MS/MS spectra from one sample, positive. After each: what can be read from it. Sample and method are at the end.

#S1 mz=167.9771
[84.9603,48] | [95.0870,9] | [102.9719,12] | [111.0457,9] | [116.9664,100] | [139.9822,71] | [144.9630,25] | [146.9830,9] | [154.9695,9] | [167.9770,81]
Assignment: Likely inorganic or metal-containing ion. Estimated probability 0.80. Elutes at 0.2 min.

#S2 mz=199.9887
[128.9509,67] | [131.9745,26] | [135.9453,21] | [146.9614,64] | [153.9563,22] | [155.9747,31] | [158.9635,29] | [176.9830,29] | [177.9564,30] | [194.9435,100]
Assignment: Likely inorganic or metal-containing ion. Estimated probability 0.80. Elutes at 0.2 min.

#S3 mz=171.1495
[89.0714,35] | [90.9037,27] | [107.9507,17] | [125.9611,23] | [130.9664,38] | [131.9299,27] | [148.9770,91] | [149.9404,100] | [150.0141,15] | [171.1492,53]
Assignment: Ion formula probably C9H19N2O+. A better scan would help confirm this. Some main peaks are unassigned, so the spectrum may be mixed. Elutes at 0.2 min.

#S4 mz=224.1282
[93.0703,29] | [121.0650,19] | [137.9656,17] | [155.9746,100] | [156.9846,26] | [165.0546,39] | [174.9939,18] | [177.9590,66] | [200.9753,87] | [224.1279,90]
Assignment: Composition C12H18NO3+; not identified further. A better scan would help confirm this. Some main peaks are unassigned, so the spectrum may be mixed. Elutes at 0.3 min.

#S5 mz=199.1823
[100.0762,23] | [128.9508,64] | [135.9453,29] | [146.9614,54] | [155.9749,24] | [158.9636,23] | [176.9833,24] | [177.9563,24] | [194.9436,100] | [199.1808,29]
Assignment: Likely inorganic or metal-containing ion. A better scan would help confirm this. Estimated probability 0.74. Elutes at 0.3 min.

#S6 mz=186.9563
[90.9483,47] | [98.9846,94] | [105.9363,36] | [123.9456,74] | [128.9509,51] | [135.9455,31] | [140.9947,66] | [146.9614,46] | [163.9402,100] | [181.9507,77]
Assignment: Likely inorganic or metal-containing ion. Estimated probability 0.80. Elutes at 0.3 min.

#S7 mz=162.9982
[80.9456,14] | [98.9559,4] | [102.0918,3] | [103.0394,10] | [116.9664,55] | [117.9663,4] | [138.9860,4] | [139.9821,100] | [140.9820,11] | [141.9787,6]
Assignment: Likely inorganic or metal-containing ion. Estimated probability 0.80. Elutes at 0.3 min.

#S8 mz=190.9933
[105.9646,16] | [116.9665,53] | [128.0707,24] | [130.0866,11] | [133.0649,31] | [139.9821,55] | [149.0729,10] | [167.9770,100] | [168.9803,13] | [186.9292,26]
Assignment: Likely inorganic or metal-containing ion. Estimated probability 0.80. Elutes at 0.3 min.

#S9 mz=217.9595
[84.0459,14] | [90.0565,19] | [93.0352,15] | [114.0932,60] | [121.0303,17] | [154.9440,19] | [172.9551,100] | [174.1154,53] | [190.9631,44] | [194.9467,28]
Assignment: Likely inorganic or metal-containing ion. A better scan would help confirm this. Estimated probability 0.78. Elutes at 0.3 min.

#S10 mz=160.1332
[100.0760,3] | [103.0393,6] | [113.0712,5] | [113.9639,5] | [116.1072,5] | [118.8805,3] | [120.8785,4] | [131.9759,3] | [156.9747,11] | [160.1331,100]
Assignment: Composition C8H18NO2+; not identified further. Elutes at 0.3 min.

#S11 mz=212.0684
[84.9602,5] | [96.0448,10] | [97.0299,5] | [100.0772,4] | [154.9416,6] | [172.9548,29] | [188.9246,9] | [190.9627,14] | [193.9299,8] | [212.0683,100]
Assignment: Ion formula probably C8H15KNO3+. This ion alone may not settle the call. Elutes at 0.3 min.

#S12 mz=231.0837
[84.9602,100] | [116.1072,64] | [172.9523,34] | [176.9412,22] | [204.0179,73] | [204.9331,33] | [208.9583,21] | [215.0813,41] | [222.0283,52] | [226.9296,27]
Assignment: No formula scored well. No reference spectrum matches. Elutes at 0.3 min.

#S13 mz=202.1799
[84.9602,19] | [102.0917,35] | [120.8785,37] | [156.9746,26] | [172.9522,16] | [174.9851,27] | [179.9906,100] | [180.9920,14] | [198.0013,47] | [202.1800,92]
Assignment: Composition C11H24NO2+; not identified further. Some main peaks are unassigned, so the spectrum may be mixed. Elutes at 0.4 min.

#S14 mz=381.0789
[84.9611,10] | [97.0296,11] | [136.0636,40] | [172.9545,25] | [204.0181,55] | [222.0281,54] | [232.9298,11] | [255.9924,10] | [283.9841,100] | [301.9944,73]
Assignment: Likely inorganic or metal-containing ion. A better scan would help confirm this. Estimated probability 0.77. Elutes at 0.4 min.

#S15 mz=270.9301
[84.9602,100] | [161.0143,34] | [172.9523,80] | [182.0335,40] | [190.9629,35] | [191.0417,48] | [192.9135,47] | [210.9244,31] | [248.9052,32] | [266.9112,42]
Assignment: Precursor loses HPO3 to 190.9629, H3PO4 to 172.9523. No formula scored well. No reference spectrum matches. Elutes at 0.4 min.

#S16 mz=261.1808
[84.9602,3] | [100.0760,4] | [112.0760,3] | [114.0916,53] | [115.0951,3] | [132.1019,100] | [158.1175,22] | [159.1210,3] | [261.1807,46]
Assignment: Ion formula probably C12H25N2O4+. Estimated probability 0.85. Elutes at 0.4 min.
Peak formulas, by exact mass: 100.0760 C5H10NO+; 114.0916 C6H12NO+; 132.1019 C6H14NO2+; 158.1175 C8H16NO2+; 261.1807 C12H25N2O4+ (precursor)

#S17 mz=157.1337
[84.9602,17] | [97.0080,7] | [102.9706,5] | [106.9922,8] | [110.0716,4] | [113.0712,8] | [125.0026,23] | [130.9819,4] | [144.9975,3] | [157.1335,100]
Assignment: Ion formula probably C8H17N2O+. A better scan would help confirm this. Elutes at 0.4 min.

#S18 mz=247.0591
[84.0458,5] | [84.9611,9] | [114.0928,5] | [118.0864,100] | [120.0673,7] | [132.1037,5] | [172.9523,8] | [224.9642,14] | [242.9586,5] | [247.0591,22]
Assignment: Ion formula probably C9H12KN4O2+. This ion alone may not settle the call. Elutes at 0.4 min.

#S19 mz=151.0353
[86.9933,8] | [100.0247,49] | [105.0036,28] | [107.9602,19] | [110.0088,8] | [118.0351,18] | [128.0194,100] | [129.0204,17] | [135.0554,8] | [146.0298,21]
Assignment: Reads as magnesium adduct ion (MgC5H7N2O2+). Estimated probability 0.79. Elutes at 0.4 min.

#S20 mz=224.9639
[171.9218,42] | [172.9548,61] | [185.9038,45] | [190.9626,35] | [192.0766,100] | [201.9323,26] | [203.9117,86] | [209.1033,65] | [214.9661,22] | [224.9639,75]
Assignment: Likely inorganic or metal-containing ion. Estimated probability 0.80. Elutes at 0.4 min.

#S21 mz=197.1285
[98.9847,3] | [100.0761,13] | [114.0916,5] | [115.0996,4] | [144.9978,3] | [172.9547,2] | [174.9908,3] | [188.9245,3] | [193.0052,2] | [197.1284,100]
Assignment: Ion formula probably C10H17N2O2+. Estimated probability 0.69. Elutes at 0.4 min.
Peak formulas, by exact mass: 100.0761 C5H10NO+ (loss of C5H7NO); 114.0916 C6H12NO+ (loss of C4H5NO); 197.1284 C10H17N2O2+ (precursor)

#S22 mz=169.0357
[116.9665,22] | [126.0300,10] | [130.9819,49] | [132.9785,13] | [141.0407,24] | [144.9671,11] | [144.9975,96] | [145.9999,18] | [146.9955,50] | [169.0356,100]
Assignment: Composition C5H5N4O3+; not identified further. Some main peaks are unassigned, so the spectrum may be mixed. Elutes at 0.4 min.

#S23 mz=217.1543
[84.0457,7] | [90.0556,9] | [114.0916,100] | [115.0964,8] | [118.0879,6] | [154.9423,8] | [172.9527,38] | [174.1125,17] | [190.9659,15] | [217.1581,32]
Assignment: C10H21N2O3+; most likely C10H20N2O3 as [M+H]+. No structure assigned. A better scan would help confirm this. Estimated probability 0.80. Elutes at 0.4 min.
Peak formulas, by exact mass: 84.0457 C4H6NO+; 90.0556 C3H8NO2+; 114.0916 C6H12NO+; 118.0879 C5H12NO2+ (loss of C5H9NO); 174.1125 C8H16NO3+ (loss of C2H5N)

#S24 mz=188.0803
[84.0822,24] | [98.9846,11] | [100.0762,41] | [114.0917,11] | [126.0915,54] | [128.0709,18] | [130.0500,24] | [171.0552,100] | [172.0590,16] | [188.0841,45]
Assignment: Composition C10H10N3O+; not identified further. A better scan would help confirm this. Elutes at 0.4 min.

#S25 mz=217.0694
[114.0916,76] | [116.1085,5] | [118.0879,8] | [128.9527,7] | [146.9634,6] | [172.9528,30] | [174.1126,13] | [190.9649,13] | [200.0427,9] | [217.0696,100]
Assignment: Ion formula probably C8H10N4NaO2+. This ion alone may not settle the call. Elutes at 0.4 min.

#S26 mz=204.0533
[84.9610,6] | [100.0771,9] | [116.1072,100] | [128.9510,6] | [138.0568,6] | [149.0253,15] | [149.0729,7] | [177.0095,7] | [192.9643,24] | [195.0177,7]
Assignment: Ion formula probably C8H11KN3O+. This ion alone may not settle the call. Some main peaks are unassigned, so the spectrum may be mixed. Elutes at 0.4 min.

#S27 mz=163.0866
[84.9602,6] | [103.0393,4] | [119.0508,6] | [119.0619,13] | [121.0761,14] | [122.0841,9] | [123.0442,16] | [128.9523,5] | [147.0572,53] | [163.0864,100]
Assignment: Composition C9H11N2O+; not identified further. Elutes at 0.4 min.

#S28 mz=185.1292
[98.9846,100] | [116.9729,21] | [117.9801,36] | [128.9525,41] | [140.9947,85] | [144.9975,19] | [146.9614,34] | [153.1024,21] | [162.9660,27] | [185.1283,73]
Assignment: Ion formula probably C9H17N2O2+. A better scan would help confirm this. Some main peaks are unassigned, so the spectrum may be mixed. Elutes at 0.4 min.

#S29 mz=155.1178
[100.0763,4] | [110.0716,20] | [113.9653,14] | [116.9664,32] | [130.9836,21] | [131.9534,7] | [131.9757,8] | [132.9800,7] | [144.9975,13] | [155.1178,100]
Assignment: C8H15N2O+; most likely C8H14N2O as [M+H]+. No structure assigned. Elutes at 0.5 min.

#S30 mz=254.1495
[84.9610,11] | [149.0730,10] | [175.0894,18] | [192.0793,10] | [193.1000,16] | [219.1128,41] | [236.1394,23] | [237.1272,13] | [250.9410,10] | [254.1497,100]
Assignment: Precursor loses H2O to 236.1394, H2O + NH3 to 219.1128. No formula scored well. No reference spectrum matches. Elutes at 0.5 min.

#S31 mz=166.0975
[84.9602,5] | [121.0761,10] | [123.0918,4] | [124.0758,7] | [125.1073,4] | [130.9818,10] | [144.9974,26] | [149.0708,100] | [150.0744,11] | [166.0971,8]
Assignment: C8H12N3O+; most likely C8H11N3O as [M+H]+. No structure assigned. Estimated probability 0.84. Elutes at 0.5 min.
Peak formulas, by exact mass: 121.0761 C7H9N2+ (loss of CH3NO); 124.0758 C7H10NO+ (loss of CH2N2); 149.0708 C8H9N2O+ (loss of NH3); 166.0971 C8H12N3O+ (precursor)
Possible structures for C8H11N3O [M+H]+ (probability): 0.25 (3-amino-4-methylphenyl)urea, Cc1ccc(NC(N)=O)cc1N; 0.11 (5-amino-2-methylphenyl)urea, Cc1ccc(N)cc1NC(N)=O; 0.03 (3-amino-2-methylphenyl)urea, Cc1c(N)cccc1NC(N)=O; 0.61 none of these

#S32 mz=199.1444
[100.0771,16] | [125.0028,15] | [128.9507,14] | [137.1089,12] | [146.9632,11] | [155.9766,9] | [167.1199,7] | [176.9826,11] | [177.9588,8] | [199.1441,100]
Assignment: Ion formula probably C10H19N2O2+. This ion alone may not settle the call. Elutes at 0.5 min.

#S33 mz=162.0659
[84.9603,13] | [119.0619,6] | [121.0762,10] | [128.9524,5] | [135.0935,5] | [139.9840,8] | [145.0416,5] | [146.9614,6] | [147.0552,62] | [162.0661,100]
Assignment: Composition C8H8N3O+; not identified further. A better scan would help confirm this. Elutes at 0.5 min.

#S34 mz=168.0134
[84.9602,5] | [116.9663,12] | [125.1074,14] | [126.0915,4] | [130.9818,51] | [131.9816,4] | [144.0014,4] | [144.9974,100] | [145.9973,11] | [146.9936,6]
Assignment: Likely inorganic or metal-containing ion. A better scan would help confirm this. Estimated probability 0.78. Elutes at 0.5 min.

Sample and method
Organism: Homo sapiens
Mass spectrometer: Q Exactive
Study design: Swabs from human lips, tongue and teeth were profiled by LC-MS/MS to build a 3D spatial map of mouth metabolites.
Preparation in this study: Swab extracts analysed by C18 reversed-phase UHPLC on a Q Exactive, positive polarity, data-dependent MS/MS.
Method: C18 RP-UHPLC, Q Exactive, positive mode
Material: mouth swab
Study: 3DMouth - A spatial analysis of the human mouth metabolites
